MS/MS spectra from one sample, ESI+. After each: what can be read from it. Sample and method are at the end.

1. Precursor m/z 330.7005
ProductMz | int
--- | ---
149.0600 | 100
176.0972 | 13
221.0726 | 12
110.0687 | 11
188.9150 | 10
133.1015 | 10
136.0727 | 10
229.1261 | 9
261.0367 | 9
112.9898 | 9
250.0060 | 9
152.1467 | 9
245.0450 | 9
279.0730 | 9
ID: No annotation. Retention 119 s.

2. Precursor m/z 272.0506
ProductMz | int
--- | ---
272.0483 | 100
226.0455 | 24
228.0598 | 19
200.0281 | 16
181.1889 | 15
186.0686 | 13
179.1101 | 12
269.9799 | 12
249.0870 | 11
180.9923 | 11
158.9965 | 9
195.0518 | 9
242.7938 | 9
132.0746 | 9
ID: Losses from the precursor: CO2 to 228.0598, CH2O2 to 226.0455. Candidate ion formulas, none certain: C12H15ClNO2S+ 0.11. Retention 112 s.

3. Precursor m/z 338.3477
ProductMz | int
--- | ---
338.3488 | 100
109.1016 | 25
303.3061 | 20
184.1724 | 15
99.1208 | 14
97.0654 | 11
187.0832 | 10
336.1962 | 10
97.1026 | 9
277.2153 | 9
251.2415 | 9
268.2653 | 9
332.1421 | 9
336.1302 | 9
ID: Low-mass fragments fit 109.1016 C8H13+. Retention 419 s.

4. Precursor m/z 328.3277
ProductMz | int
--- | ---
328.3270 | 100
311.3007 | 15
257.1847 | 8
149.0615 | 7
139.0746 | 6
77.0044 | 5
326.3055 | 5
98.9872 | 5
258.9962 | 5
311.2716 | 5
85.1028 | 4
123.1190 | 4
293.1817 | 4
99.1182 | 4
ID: Losses from the precursor: NH3 to 311.3007. Retention 439 s.

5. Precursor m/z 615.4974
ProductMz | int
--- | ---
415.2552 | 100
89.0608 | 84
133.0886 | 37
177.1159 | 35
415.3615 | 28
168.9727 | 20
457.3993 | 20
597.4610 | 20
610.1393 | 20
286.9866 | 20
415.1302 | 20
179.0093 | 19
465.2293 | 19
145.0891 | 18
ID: Best ion formula, uncertain: C37H68NaO5+. This spectrum alone may not be enough to confirm it. Some main peaks are unassigned, so the spectrum may be mixed. Retention 402 s.

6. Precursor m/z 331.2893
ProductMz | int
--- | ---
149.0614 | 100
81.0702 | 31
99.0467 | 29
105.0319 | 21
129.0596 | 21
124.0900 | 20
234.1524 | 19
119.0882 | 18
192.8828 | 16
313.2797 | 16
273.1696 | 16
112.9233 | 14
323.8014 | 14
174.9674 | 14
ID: Losses from the precursor: H2O to 313.2797. Low-mass fragments fit 81.0702 C6H9+. Retention 369 s.

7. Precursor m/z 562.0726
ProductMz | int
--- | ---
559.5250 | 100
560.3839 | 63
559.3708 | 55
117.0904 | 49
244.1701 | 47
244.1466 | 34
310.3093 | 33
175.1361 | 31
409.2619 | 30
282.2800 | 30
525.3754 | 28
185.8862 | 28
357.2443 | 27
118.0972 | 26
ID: Low-mass fragments fit 118.0972 C4H12N3O+. Retention 521 s.

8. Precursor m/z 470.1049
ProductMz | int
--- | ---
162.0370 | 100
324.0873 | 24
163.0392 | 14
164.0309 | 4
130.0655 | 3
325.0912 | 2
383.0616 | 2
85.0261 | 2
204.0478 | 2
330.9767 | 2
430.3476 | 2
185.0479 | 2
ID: Candidate ion formulas, none certain: C21H21NNaO10+ 0.22. Retention 141 s.

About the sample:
Source: Homo sapiens
Instrument: impact
Material: feces
Clinical group: healthy
Extract: ethanol-water (9:1)
Time: day 24
Method: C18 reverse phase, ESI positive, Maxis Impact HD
Project: Malawi Legume Study
Keywords: Stool, metabolomics
